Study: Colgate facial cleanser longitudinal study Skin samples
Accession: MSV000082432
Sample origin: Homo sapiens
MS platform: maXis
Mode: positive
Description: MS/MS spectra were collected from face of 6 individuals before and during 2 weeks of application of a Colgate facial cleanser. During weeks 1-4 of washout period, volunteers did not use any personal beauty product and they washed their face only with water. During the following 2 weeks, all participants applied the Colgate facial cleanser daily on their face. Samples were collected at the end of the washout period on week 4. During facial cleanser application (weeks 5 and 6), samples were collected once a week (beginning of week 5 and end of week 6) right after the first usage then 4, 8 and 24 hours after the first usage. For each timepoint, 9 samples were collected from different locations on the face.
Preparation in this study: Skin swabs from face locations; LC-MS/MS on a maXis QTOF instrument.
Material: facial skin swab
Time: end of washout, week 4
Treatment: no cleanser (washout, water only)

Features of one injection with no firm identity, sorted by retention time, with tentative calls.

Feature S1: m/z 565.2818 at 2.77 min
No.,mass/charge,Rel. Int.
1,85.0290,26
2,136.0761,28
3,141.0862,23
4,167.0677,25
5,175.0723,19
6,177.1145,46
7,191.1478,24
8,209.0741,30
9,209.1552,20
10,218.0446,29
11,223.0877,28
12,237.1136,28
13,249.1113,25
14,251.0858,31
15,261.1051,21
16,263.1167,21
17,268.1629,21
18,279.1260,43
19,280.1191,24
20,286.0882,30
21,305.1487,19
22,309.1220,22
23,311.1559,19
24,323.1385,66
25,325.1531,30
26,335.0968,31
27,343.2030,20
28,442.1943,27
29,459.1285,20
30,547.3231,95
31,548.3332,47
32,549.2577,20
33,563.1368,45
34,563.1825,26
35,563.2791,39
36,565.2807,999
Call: By mass alone: 136.0761 C8H10NO+, 85.0290 C4H5O2+. Formula: undetermined. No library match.

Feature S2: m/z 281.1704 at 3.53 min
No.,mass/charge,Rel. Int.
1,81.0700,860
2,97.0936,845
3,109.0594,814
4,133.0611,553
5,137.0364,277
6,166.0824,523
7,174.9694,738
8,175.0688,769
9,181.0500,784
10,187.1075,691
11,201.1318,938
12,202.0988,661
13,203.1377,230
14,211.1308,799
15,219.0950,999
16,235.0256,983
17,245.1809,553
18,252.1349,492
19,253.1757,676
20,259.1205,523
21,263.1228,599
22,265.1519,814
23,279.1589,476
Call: Neutral losses: CO to 253.1757. By mass alone: 81.0700 C6H9+. Formula: undetermined. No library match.

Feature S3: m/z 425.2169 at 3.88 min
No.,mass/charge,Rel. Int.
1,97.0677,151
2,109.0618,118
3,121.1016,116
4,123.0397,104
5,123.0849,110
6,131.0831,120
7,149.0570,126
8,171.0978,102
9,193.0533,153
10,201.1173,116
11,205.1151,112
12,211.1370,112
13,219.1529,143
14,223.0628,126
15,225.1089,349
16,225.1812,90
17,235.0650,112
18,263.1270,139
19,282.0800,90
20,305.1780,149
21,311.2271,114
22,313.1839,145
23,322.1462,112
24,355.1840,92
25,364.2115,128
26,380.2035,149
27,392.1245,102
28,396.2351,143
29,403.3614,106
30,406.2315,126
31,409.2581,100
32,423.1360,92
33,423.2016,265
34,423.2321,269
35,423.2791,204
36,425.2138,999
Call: By mass alone: 121.1016 C9H13+. Formula: undetermined. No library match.

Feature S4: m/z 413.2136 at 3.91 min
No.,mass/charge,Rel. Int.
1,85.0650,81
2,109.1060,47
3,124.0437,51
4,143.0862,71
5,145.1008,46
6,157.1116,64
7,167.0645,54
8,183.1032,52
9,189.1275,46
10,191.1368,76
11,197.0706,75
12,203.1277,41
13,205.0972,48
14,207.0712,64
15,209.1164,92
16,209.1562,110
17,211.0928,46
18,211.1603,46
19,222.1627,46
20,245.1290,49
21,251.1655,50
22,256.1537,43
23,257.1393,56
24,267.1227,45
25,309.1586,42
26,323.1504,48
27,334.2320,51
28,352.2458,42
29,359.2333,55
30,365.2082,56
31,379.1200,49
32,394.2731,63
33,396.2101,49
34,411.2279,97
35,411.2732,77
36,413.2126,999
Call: Ion formula C19H34NaO8+; adduct and structure open. This ion alone may not settle the call.

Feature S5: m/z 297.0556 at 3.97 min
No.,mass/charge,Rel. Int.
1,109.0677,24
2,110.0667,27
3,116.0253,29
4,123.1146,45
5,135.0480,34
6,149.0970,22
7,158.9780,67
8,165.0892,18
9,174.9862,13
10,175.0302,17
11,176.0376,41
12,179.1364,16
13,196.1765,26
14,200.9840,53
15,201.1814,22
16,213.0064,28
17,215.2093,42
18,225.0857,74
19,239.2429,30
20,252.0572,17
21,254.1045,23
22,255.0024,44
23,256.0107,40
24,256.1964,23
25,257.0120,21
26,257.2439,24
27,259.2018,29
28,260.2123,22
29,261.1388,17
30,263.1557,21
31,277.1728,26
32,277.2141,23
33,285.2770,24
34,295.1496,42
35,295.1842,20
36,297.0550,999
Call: Ion formula probably C14H15Cl2N2O+.

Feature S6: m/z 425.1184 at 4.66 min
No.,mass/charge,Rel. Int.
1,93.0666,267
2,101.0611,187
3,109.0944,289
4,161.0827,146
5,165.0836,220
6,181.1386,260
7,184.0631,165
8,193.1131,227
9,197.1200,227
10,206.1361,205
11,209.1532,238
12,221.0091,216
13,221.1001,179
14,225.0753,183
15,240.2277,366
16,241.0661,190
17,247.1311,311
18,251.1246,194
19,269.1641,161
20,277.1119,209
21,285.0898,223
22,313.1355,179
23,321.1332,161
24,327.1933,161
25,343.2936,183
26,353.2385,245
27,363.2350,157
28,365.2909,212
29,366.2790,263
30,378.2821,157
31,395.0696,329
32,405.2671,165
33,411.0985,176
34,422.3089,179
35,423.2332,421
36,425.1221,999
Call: Ion formula probably C21H22NaO8+. A better scan would help confirm this.

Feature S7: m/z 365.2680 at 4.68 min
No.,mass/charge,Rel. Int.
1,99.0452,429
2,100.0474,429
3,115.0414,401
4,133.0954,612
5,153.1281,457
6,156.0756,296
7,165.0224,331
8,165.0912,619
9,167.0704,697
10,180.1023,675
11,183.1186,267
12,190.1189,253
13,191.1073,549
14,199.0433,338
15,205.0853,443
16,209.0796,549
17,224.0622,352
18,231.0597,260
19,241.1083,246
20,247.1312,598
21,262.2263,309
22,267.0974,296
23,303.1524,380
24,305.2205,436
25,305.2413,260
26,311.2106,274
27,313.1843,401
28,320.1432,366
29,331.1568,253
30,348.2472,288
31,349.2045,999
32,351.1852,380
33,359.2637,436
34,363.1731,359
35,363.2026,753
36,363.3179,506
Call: By mass alone: 153.1281 C10H17O+, 133.0954 C5H13N2O2+. Formula: undetermined. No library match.

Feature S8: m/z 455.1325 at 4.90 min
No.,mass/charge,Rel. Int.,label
1,93.0692,10,C7H9+
2,109.0639,11,C7H9O+
3,115.0756,9,C6H11O2+
4,150.1247,9,
5,184.0246,12,
6,199.0902,10,
7,213.1029,9,
8,227.1256,12,
9,239.1238,10,
10,239.1746,9,
11,245.1325,10,C19H17+
12,269.1802,17,
13,271.0642,8,
14,295.1624,9,
15,295.1941,9,
16,353.0947,10,
17,358.1985,11,
18,382.0687,12,
19,383.0952,10,
20,397.0907,26,
21,401.2801,11,
22,407.0682,15,
23,410.0627,10,
24,413.2673,9,
25,417.2652,8,
26,420.1386,8,
27,421.2611,11,
28,425.0799,217,C20H18NaO9+
29,426.0523,15,
30,426.0856,52,
31,427.0869,10,
32,435.2798,9,
33,440.1084,93,
34,441.1012,21,
35,442.1031,14,
36,455.1289,999,precursor
Call: Ion formula probably C22H24NaO9+. A better scan would help confirm this.

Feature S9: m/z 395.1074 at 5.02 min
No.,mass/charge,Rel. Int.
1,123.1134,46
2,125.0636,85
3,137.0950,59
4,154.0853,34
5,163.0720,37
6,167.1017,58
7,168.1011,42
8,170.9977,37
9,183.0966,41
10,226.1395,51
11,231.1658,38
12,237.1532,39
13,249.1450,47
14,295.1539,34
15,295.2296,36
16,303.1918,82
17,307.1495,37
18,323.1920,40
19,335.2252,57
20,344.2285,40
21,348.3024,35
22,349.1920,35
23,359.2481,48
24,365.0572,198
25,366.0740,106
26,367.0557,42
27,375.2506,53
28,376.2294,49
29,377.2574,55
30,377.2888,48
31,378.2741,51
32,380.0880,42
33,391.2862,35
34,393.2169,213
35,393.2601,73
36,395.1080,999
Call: Ion formula probably C20H20NaO7+. A better scan would help confirm this.

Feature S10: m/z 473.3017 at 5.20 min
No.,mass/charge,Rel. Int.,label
1,81.0692,255,C6H9+
2,101.0514,204,
3,119.0701,250,C5H11O3+
4,135.0770,156,
5,159.0816,224,
6,163.0725,250,
7,166.0773,162,
8,171.1195,167,C10H19S+
9,188.0354,156,
10,191.0685,170,
11,197.0789,153,
12,201.1584,153,C10H21N2O2+
13,206.0502,394,
14,206.1005,233,
15,207.1263,199,
16,215.1393,187,
17,237.1071,150,
18,249.1591,162,
19,249.1848,162,C16H25O2+
20,251.1152,153,
21,268.2607,701,C17H34NO+
22,271.1700,150,
23,279.0501,187,
24,291.1630,247,C14H27O4S+
25,291.1978,156,C15H31O3S+
26,303.1233,190,C12H24NaO5S+
27,319.1605,199,
28,328.2111,165,
29,333.1649,301,
30,339.2401,148,
31,430.2979,190,C21H45NNaO4S+
32,433.2966,267,
33,459.2084,148,
34,471.2689,449,
35,471.3976,199,
36,473.2995,999,precursor
Call: Ion formula probably C22H46N2NaO5S+. This ion alone may not settle the call.

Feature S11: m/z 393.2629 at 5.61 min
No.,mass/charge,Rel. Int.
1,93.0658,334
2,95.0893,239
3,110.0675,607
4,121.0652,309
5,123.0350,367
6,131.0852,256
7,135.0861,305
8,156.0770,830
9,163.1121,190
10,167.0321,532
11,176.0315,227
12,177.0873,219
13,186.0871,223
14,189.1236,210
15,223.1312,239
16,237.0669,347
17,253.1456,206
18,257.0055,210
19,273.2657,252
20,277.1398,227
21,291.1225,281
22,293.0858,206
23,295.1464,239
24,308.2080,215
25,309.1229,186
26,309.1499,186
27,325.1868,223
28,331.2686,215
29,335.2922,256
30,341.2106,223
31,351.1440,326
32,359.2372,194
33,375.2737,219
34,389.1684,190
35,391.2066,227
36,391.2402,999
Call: By mass alone: 163.1121 C11H15O+, 131.0852 C10H11+, 121.0652 C8H9O+. Formula: undetermined. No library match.

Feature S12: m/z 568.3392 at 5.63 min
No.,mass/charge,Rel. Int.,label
1,88.0478,24,
2,101.0650,22,
3,179.1381,23,
4,184.0714,999,C5H15NO4P+
5,185.0737,32,
6,185.1356,23,
7,195.1051,23,
8,209.1086,22,
9,213.1587,29,
10,235.1310,25,
11,263.1487,24,
12,270.9619,25,
13,271.0965,22,
14,295.2340,22,
15,297.1858,28,
16,306.1547,35,
17,308.1647,34,
18,309.1220,25,
19,312.2300,23,
20,316.1878,28,
21,349.2529,26,
22,361.2954,33,
23,363.2178,27,
24,366.3060,26,
25,373.2059,24,
26,407.1504,28,
27,509.2889,35,
28,515.3757,27,
29,517.1787,32,
30,549.3582,22,
31,550.3346,28,
32,551.3169,28,
33,565.3276,30,
34,565.3973,27,
35,566.3381,46,
36,568.3411,519,
Call: A weak lead: LPC 22:6, C30H50NO7P, [M+H]+.

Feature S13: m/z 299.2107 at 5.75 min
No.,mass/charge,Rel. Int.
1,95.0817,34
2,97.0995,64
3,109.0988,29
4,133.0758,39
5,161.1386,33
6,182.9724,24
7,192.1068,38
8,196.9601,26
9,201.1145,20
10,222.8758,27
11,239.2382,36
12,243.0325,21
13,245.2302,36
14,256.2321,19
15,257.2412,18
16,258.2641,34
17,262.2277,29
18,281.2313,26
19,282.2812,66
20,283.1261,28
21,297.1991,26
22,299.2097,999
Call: Ion formula probably C19H27N2O+.

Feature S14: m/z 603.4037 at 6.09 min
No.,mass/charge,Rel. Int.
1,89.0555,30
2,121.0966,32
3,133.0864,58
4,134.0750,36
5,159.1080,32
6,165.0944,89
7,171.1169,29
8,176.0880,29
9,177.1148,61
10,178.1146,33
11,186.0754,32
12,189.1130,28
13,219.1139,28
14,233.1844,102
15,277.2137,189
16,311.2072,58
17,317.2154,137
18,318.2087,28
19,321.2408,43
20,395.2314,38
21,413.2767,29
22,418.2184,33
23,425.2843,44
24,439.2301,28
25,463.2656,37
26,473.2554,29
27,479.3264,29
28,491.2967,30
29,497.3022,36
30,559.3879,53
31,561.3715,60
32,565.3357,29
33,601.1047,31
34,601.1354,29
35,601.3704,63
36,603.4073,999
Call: Ion formula probably C32H59O10+. This ion alone may not settle the call.

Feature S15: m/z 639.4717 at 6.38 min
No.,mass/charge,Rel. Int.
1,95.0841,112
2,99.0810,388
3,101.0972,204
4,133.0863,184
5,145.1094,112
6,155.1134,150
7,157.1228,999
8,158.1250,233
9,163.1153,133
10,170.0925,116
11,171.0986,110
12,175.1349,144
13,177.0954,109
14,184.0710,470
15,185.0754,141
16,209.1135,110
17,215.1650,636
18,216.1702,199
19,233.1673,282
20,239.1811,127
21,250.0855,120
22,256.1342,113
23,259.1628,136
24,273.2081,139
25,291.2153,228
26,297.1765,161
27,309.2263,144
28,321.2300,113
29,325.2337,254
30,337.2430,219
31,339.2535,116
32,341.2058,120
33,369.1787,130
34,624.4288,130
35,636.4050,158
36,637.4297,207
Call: By mass alone: 157.1228 C9H17O2+, 99.0810 C6H11O+. Formula: undetermined. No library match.

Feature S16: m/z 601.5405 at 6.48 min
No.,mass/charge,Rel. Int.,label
1,85.0604,68,
2,93.0699,74,C7H9+
3,121.0933,60,
4,123.1134,58,
5,125.1376,70,
6,129.0694,81,C10H9+
7,133.0998,68,C10H13+
8,149.1414,58,
9,181.1617,71,
10,199.1684,71,C12H23O2+
11,221.1433,70,
12,223.2045,81,C15H27O+
13,233.0746,194,
14,247.1067,66,
15,247.2417,75,C18H31+
16,253.0585,62,
17,265.2591,157,
18,266.1419,57,
19,266.2506,80,
20,271.2759,58,
21,281.2201,58,
22,283.2643,999,C18H35O2+
23,284.2647,77,
24,291.1588,58,
25,300.2579,75,
26,301.1444,119,
27,301.2673,61,
28,303.1263,71,
29,319.2188,137,
30,351.2061,73,
31,352.1975,70,
32,353.2266,62,
33,381.0965,63,
34,553.2374,59,
35,599.3527,113,
36,599.4416,101,
Call: Ion formula probably C36H73O6+.
